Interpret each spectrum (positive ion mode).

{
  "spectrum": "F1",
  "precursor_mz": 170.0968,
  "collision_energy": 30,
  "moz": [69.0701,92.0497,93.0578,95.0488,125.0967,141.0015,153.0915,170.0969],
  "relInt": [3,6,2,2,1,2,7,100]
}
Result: Ion formula C12H12N+; adduct and structure open. Eluted at 151 s.

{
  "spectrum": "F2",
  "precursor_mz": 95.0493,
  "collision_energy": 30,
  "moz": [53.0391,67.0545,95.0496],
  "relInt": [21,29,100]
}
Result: C6H7O+; most likely C6H6O as [M+H]+. No structure assigned. Eluted at 152 s.
Chance of each structure for C6H6O [M+H]+: Phenol, Oc1ccccc1 (0.41); bicyclo[2.2.0]hex-5-en-2-one, O=C1CC2C=CC12 (0.04); something else (0.55)

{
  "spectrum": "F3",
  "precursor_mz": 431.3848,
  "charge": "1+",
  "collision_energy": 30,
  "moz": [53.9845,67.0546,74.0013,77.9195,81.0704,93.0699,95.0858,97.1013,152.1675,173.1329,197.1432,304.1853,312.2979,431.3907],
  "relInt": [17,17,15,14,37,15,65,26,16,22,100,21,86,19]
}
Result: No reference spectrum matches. No confident formula. Low-mass fragments fit 97.1013 C7H13+, 95.0858 C7H11+, 81.0704 C6H9+. Eluted at 153 s.

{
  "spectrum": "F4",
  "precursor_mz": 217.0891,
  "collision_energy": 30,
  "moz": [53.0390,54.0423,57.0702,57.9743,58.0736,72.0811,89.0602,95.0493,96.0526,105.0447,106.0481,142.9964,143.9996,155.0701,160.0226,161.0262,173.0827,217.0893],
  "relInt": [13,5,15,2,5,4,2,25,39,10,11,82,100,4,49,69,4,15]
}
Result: Probably not a sample metabolite as such: magnesium adduct ion, MgC4H16N3O4Na+. Eluted at 153 s.

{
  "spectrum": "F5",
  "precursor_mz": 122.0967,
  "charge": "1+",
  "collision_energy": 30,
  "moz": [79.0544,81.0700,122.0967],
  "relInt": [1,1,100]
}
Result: Ion formula C8H12N+; adduct and structure open. A better scan would help confirm this. Eluted at 154 s.

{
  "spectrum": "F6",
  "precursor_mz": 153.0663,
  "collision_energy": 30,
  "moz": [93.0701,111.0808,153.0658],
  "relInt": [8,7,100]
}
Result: Ion formula C7H9N2O2+; adduct and structure open. A better scan would help confirm this. Eluted at 154 s.

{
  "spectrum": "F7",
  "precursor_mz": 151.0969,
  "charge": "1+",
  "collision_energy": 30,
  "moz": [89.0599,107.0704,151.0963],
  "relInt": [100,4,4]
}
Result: C6H15O4+; most likely C6H14O4 as [M+H]+. No structure assigned. Eluted at 154 s.
Chance of each structure for C6H14O4 [M+H]+: Triethylene glycol, OCCOCCOCCO (0.39); something else (0.61)

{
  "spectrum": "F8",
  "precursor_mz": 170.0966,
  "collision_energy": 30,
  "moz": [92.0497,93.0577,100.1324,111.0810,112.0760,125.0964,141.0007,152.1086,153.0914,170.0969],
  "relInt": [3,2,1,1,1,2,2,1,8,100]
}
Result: Ion formula C12H12N+; adduct and structure open. Eluted at 155 s.

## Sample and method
Organism: Homo sapiens
Instrument: Thermo Q Exactive Plus Orbitrap
Run details: material: jejunum lumen supernatant; time: time point 18; method: HILIC, positive mode; factor: Time point 18
Data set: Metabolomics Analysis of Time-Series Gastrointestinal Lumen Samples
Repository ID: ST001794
